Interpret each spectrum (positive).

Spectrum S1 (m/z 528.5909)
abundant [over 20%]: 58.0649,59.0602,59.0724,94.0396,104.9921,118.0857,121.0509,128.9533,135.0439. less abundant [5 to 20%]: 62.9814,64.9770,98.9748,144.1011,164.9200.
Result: Small ions: 121.0509 C5H5N4+, 59.0602 C2H7N2+, 58.0649 C3H8N+. Formula: undetermined. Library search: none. Retention time: 1.6 min.

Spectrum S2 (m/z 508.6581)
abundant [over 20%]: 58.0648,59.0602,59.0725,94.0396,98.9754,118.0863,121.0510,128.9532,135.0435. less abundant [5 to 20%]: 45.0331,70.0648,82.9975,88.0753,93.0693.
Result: Small ions: 121.0510 C5H5N4+, 118.0863 C5H12NO2+, 94.0396 C4H4N3+, 88.0753 C4H10NO+, 70.0648 C4H8N+, 59.0602 C2H7N2+, 58.0648 C3H8N+, 45.0331 C2H5O+. Formula: undetermined. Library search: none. Retention time: 1.8 min.

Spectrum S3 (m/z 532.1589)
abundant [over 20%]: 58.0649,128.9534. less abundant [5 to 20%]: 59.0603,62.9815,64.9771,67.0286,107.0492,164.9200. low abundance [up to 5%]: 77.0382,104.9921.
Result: Small ions: 107.0492 C7H7O+, 59.0603 C2H7N2+, 58.0649 C3H8N+. Formula: undetermined. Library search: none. Retention time: 1.5 min.

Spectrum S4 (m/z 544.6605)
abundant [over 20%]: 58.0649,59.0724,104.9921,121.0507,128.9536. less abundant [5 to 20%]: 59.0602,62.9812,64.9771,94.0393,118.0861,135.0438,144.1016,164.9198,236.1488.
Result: Small ions: 144.1016 C7H14NO2+, 121.0507 C5H5N4+, 118.0861 C5H12NO2+, 59.0602 C2H7N2+, 58.0649 C3H8N+. Formula: undetermined. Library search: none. Retention time: 1.5 min.

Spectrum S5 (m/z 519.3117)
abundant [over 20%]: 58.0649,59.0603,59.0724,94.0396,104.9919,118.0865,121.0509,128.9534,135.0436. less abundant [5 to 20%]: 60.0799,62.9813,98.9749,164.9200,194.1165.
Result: Small ions: 121.0509 C5H5N4+, 118.0865 C5H12NO2+, 59.0603 C2H7N2+, 58.0649 C3H8N+. Formula: undetermined. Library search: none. Retention time: 1.7 min.

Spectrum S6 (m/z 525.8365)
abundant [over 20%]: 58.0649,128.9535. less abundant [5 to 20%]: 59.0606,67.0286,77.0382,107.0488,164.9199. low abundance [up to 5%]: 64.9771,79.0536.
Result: Small ions: 107.0488 C7H7O+, 59.0606 C2H7N2+, 58.0649 C3H8N+. Formula: undetermined. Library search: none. Retention time: 1.5 min.

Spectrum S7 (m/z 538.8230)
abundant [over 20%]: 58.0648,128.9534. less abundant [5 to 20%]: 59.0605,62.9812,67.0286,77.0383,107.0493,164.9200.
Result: Small ions: 107.0493 C7H7O+, 77.0383 C6H5+, 67.0286 C3H3N2+, 59.0605 C2H7N2+, 58.0648 C3H8N+. Formula: undetermined. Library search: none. Retention time: 1.5 min.

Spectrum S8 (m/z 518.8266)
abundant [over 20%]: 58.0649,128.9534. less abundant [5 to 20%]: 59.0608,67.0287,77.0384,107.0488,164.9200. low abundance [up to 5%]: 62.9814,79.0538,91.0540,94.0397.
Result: Small ions: 107.0488 C7H7O+, 77.0384 C6H5+, 67.0287 C3H3N2+, 59.0608 C2H7N2+, 58.0649 C3H8N+. Formula: undetermined. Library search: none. Retention time: 1.6 min.

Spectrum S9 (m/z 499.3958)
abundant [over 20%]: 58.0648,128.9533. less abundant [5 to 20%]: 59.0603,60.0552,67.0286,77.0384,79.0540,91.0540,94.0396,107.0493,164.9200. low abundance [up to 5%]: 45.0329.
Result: Small ions: 107.0493 C7H7O+, 94.0396 C4H4N3+, 91.0540 C7H7+, 79.0540 C6H7+, 77.0384 C6H5+, 59.0603 C2H7N2+, 58.0648 C3H8N+. Formula: undetermined. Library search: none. Retention time: 1.7 min.

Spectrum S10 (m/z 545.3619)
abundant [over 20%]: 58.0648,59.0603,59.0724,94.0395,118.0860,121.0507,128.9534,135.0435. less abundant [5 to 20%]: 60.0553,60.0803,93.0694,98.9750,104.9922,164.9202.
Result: Small ions: 121.0507 C5H5N4+, 118.0860 C5H12NO2+, 59.0603 C2H7N2+, 58.0648 C3H8N+. Formula: undetermined. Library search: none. Retention time: 1.7 min.

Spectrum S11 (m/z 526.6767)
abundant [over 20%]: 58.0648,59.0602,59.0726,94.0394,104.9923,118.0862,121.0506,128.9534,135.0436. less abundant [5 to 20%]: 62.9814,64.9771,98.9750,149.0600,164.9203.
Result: Small ions: 121.0506 C5H5N4+, 118.0862 C5H12NO2+, 59.0602 C2H7N2+, 58.0648 C3H8N+. Formula: undetermined. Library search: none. Retention time: 1.6 min.

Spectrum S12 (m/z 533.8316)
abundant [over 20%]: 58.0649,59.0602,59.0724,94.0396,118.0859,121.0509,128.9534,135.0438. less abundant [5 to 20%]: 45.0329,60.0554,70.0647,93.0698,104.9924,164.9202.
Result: Small ions: 121.0509 C5H5N4+, 118.0859 C5H12NO2+, 94.0396 C4H4N3+, 93.0698 C7H9+, 70.0647 C4H8N+, 59.0602 C2H7N2+, 58.0649 C3H8N+. Formula: undetermined. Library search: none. Retention time: 1.8 min.

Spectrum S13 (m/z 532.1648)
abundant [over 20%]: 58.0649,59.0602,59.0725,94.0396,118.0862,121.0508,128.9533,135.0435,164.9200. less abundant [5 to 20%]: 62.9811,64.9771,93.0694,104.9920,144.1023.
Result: Small ions: 144.1023 C7H14NO2+, 121.0508 C5H5N4+, 118.0862 C5H12NO2+, 94.0396 C4H4N3+, 59.0602 C2H7N2+, 58.0649 C3H8N+. Formula: undetermined. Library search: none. Retention time: 1.6 min.

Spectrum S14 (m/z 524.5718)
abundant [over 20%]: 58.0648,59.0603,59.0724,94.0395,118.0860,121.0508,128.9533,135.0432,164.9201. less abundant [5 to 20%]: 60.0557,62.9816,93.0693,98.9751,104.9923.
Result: Small ions: 121.0508 C5H5N4+, 118.0860 C5H12NO2+, 59.0603 C2H7N2+, 58.0648 C3H8N+. Formula: undetermined. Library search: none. Retention time: 1.7 min.

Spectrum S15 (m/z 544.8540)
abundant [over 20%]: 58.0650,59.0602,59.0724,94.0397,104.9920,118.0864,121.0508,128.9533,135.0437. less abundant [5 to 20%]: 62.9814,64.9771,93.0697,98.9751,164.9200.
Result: Small ions: 121.0508 C5H5N4+, 118.0864 C5H12NO2+, 94.0397 C4H4N3+, 93.0697 C7H9+, 59.0602 C2H7N2+, 58.0650 C3H8N+. Formula: undetermined. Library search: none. Retention time: 1.6 min.

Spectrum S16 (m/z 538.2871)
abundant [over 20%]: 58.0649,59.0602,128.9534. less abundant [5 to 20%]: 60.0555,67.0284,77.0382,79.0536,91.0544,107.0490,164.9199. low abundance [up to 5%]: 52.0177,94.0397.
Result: Small ions: 107.0490 C7H7O+, 91.0544 C7H7+, 77.0382 C6H5+, 59.0602 C2H7N2+, 58.0649 C3H8N+. Formula: undetermined. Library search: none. Retention time: 1.7 min.

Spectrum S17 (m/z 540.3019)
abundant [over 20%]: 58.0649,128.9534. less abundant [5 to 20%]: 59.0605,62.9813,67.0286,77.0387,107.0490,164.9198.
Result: Small ions: 107.0490 C7H7O+, 77.0387 C6H5+, 59.0605 C2H7N2+, 58.0649 C3H8N+. Formula: undetermined. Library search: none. Retention time: 1.6 min.

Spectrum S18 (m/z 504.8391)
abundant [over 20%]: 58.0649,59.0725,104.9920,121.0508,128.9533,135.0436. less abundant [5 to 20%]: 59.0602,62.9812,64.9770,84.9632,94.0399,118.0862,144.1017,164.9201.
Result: Small ions: 144.1017 C7H14NO2+, 121.0508 C5H5N4+, 118.0862 C5H12NO2+, 94.0399 C4H4N3+, 59.0602 C2H7N2+, 58.0649 C3H8N+. Formula: undetermined. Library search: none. Retention time: 1.5 min.

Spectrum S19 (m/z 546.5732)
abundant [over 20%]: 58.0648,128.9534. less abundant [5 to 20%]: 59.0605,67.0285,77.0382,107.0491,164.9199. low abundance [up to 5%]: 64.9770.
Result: Small ions: 107.0491 C7H7O+, 77.0382 C6H5+, 59.0605 C2H7N2+, 58.0648 C3H8N+. Formula: undetermined. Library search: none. Retention time: 1.5 min.

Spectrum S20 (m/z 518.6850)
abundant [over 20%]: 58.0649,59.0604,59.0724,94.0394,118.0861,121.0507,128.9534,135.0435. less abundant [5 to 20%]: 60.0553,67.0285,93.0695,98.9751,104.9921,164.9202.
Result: Small ions: 121.0507 C5H5N4+, 118.0861 C5H12NO2+, 93.0695 C7H9+, 59.0604 C2H7N2+, 58.0649 C3H8N+. Formula: undetermined. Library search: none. Retention time: 1.7 min.

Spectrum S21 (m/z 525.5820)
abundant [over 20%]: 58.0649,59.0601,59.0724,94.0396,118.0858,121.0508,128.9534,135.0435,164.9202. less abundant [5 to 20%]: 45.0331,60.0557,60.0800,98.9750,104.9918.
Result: Small ions: 121.0508 C5H5N4+, 94.0396 C4H4N3+, 59.0601 C2H7N2+, 58.0649 C3H8N+, 45.0331 C2H5O+. Formula: undetermined. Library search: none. Retention time: 1.7 min.

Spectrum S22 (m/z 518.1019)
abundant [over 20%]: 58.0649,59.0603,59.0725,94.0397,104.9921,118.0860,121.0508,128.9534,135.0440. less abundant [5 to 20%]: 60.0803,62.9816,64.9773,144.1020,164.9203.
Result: Small ions: 144.1020 C7H14NO2+, 121.0508 C5H5N4+, 118.0860 C5H12NO2+, 94.0397 C4H4N3+, 59.0603 C2H7N2+, 58.0649 C3H8N+. Formula: undetermined. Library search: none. Retention time: 1.6 min.

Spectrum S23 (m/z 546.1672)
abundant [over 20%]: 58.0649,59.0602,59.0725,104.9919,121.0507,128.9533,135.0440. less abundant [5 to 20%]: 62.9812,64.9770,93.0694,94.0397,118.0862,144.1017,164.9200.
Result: Small ions: 144.1017 C7H14NO2+, 121.0507 C5H5N4+, 118.0862 C5H12NO2+, 94.0397 C4H4N3+, 59.0602 C2H7N2+, 58.0649 C3H8N+. Formula: undetermined. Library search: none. Retention time: 1.5 min.

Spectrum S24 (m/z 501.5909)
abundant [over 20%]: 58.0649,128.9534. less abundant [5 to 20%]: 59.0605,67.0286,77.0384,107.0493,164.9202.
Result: Small ions: 107.0493 C7H7O+, 77.0384 C6H5+, 59.0605 C2H7N2+, 58.0649 C3H8N+. Formula: undetermined. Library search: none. Retention time: 1.6 min.

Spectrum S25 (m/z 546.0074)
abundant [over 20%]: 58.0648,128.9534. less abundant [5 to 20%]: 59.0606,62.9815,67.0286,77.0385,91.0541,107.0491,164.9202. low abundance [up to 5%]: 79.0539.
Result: Small ions: 107.0491 C7H7O+, 91.0541 C7H7+, 77.0385 C6H5+, 59.0606 C2H7N2+, 58.0648 C3H8N+. Formula: undetermined. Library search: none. Retention time: 1.6 min.

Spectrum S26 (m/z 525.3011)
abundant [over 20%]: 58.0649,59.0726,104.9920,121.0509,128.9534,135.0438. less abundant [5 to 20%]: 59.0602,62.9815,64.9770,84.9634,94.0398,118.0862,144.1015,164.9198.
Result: Small ions: 144.1015 C7H14NO2+, 121.0509 C5H5N4+, 118.0862 C5H12NO2+, 94.0398 C4H4N3+, 59.0602 C2H7N2+, 58.0649 C3H8N+. Formula: undetermined. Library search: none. Retention time: 1.5 min.

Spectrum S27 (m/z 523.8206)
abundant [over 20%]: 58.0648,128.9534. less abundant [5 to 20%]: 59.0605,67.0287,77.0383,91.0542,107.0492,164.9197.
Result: Small ions: 107.0492 C7H7O+, 91.0542 C7H7+, 77.0383 C6H5+, 67.0287 C3H3N2+, 59.0605 C2H7N2+, 58.0648 C3H8N+. Formula: undetermined. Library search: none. Retention time: 1.6 min.

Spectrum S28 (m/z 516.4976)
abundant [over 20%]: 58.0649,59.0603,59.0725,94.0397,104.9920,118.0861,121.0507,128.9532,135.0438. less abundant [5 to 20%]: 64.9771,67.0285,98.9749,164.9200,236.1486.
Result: Small ions: 121.0507 C5H5N4+, 118.0861 C5H12NO2+, 94.0397 C4H4N3+, 59.0603 C2H7N2+, 58.0649 C3H8N+. Formula: undetermined. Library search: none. Retention time: 1.7 min.

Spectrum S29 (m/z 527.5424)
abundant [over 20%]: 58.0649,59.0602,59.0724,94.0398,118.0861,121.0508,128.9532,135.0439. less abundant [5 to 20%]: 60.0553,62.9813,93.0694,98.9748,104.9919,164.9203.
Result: Small ions: 121.0508 C5H5N4+, 118.0861 C5H12NO2+, 94.0398 C4H4N3+, 59.0602 C2H7N2+, 58.0649 C3H8N+. Formula: undetermined. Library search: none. Retention time: 1.7 min.

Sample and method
Species named by the depositors: Water
Preparation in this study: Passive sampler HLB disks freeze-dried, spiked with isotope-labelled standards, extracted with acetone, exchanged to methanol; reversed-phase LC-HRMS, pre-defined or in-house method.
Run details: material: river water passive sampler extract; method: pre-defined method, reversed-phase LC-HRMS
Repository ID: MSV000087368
